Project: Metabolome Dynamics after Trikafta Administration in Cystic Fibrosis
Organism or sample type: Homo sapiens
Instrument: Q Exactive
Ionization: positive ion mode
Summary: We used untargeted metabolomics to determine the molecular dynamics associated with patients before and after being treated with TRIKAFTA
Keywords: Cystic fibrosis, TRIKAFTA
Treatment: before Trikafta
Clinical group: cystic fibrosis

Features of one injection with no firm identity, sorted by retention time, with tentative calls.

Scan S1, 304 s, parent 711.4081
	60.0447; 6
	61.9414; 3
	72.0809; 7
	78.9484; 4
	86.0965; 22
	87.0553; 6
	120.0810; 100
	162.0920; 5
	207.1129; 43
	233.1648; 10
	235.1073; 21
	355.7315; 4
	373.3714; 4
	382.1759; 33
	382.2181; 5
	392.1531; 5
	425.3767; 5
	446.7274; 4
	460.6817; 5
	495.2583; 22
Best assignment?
By mass alone: 120.0810 C8H10N+, 87.0553 C3H7N2O+, 86.0965 C5H12N+, 72.0809 C4H10N+, 60.0447 C2H6NO+. Ranked ion formulas (unconfirmed): C36H59N2O12+ (82% of fragment height). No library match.

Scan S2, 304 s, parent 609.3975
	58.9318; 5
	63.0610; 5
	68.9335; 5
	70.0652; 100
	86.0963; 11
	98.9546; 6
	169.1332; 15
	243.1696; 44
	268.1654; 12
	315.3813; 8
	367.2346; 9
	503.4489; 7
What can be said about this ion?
By mass alone: 86.0963 C5H12N+, 70.0652 C4H8N+. Formula: undetermined. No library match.

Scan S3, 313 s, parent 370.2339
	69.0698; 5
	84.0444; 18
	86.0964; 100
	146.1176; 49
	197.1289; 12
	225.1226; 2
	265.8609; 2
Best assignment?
C18H32N3O5+; most likely C18H31N3O5 as [M+H]+. No structure assigned.
Candidates for C18H31N3O5 [M+H]+, with the chance of each: CCC(C)C(NC(=O)C1CCC(=O)N1)C(=O)NC(CC(C)C)C(=O)OC (in silico): 0.06 | CCC(C)C(NC(=O)C1CCC(=O)N1)C(=O)NC(C(=O)OC)C(C)CC (in silico): 0.04 | other: 0.90
Peak formulas, by exact mass: 69.0698: C5H9+ | 84.0444: C4H6NO+ | 86.0964: C5H12N+ | 146.1176: C7H16NO2+ | 197.1289: C10H17N2O2+ (C8H15NO3 lost)
